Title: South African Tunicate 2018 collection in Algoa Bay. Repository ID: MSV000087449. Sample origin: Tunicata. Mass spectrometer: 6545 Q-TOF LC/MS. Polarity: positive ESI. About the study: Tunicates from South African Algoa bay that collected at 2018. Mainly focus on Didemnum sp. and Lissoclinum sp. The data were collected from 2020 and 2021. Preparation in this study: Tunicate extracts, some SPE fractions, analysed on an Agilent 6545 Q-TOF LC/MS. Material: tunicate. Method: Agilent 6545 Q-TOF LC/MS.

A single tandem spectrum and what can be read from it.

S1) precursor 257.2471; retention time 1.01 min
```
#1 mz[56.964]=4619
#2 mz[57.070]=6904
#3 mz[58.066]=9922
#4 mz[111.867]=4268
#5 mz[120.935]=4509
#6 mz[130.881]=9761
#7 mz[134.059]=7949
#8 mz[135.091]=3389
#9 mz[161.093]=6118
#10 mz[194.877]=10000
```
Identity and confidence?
Best ion formula, uncertain: C16H33O2+. A better scan would help confirm this. Some main peaks are unassigned, so the spectrum may be mixed.
